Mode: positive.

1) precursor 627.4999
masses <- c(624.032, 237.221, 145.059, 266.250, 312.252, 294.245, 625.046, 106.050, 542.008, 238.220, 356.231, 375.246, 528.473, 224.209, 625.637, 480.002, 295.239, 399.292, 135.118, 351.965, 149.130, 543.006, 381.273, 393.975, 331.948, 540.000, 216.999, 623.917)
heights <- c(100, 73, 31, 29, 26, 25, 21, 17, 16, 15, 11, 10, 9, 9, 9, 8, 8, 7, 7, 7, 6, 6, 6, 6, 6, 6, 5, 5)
Best ion formula, uncertain: C40H67O5+. A better scan would help confirm this. Much of the strong signal is not assigned to this ion. Eluted at 917 s.

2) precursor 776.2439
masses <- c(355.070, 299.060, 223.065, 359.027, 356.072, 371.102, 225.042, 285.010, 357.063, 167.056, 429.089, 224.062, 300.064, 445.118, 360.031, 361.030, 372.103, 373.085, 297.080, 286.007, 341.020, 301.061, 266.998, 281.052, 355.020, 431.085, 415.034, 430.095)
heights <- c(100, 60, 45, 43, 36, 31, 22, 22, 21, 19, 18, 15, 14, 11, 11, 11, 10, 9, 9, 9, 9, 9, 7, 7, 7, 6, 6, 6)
Reads as siloxane background ion. Eluted at 924 s.

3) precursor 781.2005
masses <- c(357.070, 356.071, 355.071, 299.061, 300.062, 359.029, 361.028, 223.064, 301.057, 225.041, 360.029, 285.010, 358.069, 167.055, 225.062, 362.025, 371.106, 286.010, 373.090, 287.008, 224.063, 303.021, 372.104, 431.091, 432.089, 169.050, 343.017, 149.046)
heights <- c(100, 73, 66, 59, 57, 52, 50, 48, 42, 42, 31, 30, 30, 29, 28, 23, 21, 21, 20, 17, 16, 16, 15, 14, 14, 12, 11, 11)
Reads as siloxane background ion. Eluted at 925 s.

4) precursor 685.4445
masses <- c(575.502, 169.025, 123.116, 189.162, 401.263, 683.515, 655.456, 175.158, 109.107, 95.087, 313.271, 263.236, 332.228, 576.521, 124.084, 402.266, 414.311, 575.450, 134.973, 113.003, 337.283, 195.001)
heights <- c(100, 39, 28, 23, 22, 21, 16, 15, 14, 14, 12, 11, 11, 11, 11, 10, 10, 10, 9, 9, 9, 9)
Best ion formula, uncertain: C37H66O9P+. A better scan would help confirm this. Eluted at 932 s.

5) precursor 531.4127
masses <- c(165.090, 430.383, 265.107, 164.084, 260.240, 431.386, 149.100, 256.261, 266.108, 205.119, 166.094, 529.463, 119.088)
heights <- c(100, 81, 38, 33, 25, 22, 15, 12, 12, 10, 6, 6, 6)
Fragment formulas: 265.107 C14H17O5+, 165.090 C10H13O2+. Likely vitamin e succinate, Cc1c(C)c2c(c(C)c1OC(=O)CCC(=O)O)CCC(C)(CCCC(C)CCCC(C)CCCC(C)C)O2 or a close isomer (C33H54O5, [M+H]+). Eluted at 944 s.
Chance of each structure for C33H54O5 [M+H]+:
  90% vitamin e succinate, Cc1c(C)c2c(c(C)c1OC(=O)CCC(=O)O)CCC(C)(CCCC(C)CCCC(C)CCCC(C)C)O2
  10% other

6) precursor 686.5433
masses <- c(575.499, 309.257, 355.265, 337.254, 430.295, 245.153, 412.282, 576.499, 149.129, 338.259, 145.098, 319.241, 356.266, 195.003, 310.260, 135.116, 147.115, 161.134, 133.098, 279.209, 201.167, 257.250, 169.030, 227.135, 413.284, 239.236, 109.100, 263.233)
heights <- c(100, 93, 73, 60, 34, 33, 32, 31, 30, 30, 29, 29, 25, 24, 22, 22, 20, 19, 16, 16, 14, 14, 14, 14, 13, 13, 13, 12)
Best ion formula, uncertain: C42H72NO6+. A better scan would help confirm this. Eluted at 948 s.

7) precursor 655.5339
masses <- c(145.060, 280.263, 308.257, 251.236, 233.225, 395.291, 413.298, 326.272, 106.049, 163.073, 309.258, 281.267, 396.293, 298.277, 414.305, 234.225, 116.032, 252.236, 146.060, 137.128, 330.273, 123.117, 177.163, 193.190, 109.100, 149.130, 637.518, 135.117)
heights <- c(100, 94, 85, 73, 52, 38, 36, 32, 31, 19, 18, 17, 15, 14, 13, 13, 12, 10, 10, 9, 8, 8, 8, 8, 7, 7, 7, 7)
Peaks explained: 308.257 C19H34NO2+, 280.263 C18H34NO+, 251.236 C17H31O+, 145.060 C5H9N2O3+. [M+H]+ of C37H70N2O7; a weak lead is CC(C)CCCCCCCCCCCC(=O)OC(CCCCCCCCCCCC(C)C)CC(=O)NCC(=O)NC(CO)C(=O)O or something close to it. Eluted at 958 s.
Chance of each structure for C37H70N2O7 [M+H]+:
  38% CC(C)CCCCCCCCCCCC(=O)OC(CCCCCCCCCCCC(C)C)CC(=O)NCC(=O)NC(CO)C(=O)O
  5% NAGlySer 15:0/17:0, CCCCCCCCCCCCCCC(=O)OC(CCCCCCCC)CCCCCCCC(=O)NCC(=O)NC(CO)C(=O)O
  57% other

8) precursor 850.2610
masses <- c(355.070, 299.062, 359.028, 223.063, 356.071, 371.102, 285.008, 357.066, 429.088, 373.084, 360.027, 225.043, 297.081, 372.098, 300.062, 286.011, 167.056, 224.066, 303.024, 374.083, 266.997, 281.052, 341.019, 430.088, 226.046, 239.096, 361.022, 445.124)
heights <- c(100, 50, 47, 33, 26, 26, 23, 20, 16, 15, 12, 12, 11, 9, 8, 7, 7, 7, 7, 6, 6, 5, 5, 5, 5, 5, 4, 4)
Reads as siloxane background ion. Eluted at 973 s.

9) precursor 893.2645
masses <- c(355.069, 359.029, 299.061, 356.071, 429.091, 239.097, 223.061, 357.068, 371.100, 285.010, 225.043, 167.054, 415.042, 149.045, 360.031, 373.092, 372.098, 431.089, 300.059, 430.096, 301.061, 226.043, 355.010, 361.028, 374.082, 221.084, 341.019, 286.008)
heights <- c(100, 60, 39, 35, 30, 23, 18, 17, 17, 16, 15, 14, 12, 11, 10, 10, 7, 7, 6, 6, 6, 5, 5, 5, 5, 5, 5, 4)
Reads as siloxane background ion. Eluted at 974 s.

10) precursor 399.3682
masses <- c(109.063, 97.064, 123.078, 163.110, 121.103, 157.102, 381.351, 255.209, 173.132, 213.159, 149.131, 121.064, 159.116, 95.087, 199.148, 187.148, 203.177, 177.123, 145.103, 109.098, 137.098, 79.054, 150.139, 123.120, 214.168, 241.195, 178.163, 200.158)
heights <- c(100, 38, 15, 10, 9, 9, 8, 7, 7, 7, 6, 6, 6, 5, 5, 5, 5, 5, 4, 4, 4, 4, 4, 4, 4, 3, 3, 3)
Fragments: 163.110 C11H15O+, 157.102 C12H13+, 109.063 C7H9O+, 97.064 C6H9O+. [M+H]+ of C28H46O; best candidate, uncertain: campest-4-en-3-one, CC(C)C(C)CCC(C)C1CCC2C3CCC4=CC(=O)CCC4(C)C3CCC12C. Class: Steroids and steroid derivatives. Eluted at 985 s.
Chance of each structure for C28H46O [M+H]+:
  66% campest-4-en-3-one, CC(C)C(C)CCC(C)C1CCC2C3CCC4=CC(=O)CCC4(C)C3CCC12C
  3% CCC(C)CCCC(C)C1CCC2C3CCC4=CC(=O)CCC4(C)C3CCC12C
  31% other

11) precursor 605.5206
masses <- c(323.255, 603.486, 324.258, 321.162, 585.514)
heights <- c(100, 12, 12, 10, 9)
Best ion formula, uncertain: C35H70N2NaO4+. This ion alone may not settle the call. Eluted at 986 s.

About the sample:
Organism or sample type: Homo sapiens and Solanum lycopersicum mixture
Instrument: maXis
Sample metadata: extract: 70/30 methanol/water, SPE Oasis HLB; serum percent: 25; material: mixture of human serum (NIST SRM 1950), human fecal extracts and tomato seedling extract
Data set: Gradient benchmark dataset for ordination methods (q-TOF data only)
